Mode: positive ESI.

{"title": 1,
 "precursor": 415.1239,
 "peaks": [[415.130, 15, "precursor"], [399.118, 8], [398.123, 20], [397.117, 91, "C24H17N2O4+ (loss of H2O)"], [395.102, 9], [381.112, 7], [380.111, 15], [379.109, 64, "C24H15N2O3+ (loss of 2 H2O)"], [352.121, 7], [351.114, 33, "C23H15N2O2+ (loss of CH2O2 + H2O)"], [326.073, 12], [323.117, 7, "C22H15N2O+ (loss of C2H4O4)"], [296.131, 10], [295.118, 8], [277.095, 32, "C17H13N2O2+"], [260.088, 17], [259.087, 67, "C17H11N2O+"], [247.098, 7], [246.092, 37, "C17H12NO+"], [238.123, 13], [234.112, 9], [233.107, 72, "C16H13N2+"], [232.096, 15], [232.073, 9, "C16H10NO+"], [231.093, 10, "C16H11N2+"], [219.103, 7], [217.088, 9], [213.065, 9, "C12H9N2O2+"], [206.098, 12], [160.023, 40, "C5H6NO5+"], [156.043, 15, "C10H6NO+"], [152.033, 8, "C7H6NO3+"], [149.023, 16, "C8H5O3+"], [134.023, 17, "C7H4NO2+"], [128.049, 10, "C9H6N+"], [120.080, 100, "C8H10N+"]]}
Annotation: Ion formula probably C24H19N2O5+. (p = 0.59). Elutes at 7.8 min.
Possible structures for C24H18N2O5 [M+H]+ (probability): 0.21 O=C(O)c1ccccc1Nc1cc(COc2ccccc2C(=O)O)nc2ccccc12; 0.79 none of these

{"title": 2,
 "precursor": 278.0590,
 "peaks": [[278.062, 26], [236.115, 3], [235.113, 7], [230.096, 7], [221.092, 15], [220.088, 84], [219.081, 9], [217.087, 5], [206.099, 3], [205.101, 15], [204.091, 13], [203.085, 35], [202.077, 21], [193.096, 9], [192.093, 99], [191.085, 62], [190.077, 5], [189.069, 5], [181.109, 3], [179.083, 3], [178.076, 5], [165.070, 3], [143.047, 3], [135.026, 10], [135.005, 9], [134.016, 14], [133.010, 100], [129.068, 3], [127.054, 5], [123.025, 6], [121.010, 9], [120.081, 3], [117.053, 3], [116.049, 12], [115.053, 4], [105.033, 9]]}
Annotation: Formula candidates: C17H12NOS+, score 0.08. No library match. Elutes at 8.5 min.

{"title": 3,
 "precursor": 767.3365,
 "peaks": [[765.441, 3], [437.191, 2], [397.171, 4], [396.171, 17], [395.225, 2], [395.168, 100], [309.131, 4], [287.172, 3], [281.097, 3], [276.157, 2], [265.168, 2], [232.128, 2], [221.139, 7, "C10H21O5+"], [221.118, 2], [212.136, 3], [199.125, 4], [199.095, 4], [193.111, 2], [188.104, 5], [177.113, 17, "C8H17O4+"], [175.133, 2], [168.106, 3], [166.090, 13], [157.123, 5, "C9H17O2+"], [155.098, 3], [146.093, 13], [144.077, 9], [133.086, 44, "C6H13O3+"], [131.069, 4, "C6H11O3+"], [124.079, 20], [118.093, 2], [117.091, 15, "C6H13O2+"], [115.075, 7, "C6H11O2+"], [113.058, 4], [102.066, 19], [99.080, 7, "C6H11O+"]]}
Annotation: Ion formula probably C36H56NaO16+. This ion alone may not settle the call. (p = 0.73). Elutes at 9.0 min.

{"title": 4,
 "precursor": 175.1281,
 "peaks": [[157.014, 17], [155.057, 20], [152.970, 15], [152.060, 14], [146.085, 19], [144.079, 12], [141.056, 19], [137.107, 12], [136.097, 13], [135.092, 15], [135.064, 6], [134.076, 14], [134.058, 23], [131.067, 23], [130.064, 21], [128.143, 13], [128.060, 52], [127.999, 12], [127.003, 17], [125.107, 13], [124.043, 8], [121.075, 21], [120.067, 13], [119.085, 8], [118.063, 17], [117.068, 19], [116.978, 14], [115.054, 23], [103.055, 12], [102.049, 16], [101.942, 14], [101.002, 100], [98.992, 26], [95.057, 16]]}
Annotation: No formula scored well. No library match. Elutes at 9.8 min.

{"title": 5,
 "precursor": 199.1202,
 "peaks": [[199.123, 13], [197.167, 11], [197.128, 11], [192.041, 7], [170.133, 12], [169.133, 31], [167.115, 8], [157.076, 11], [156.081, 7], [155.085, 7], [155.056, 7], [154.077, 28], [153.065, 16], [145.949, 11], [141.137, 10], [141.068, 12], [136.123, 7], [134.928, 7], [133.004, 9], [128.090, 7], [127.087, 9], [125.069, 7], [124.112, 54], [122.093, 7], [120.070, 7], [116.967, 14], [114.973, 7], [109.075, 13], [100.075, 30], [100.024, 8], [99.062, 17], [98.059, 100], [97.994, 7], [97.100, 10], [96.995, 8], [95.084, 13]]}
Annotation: By mass alone: 124.112 C8H14N+, 97.100 C7H13+. No formula scored well. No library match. Elutes at 10.1 min.

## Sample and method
Organism: Photorhabdus or Xenorhabdus
Acquired on: impact
Preparation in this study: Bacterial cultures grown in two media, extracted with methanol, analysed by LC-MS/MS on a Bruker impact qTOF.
Method: Bruker impact qTOF LC-MS/MS
Extract: methanol
Material: bacterial culture extract
Title: PhotoXeno Thai screen
MassIVE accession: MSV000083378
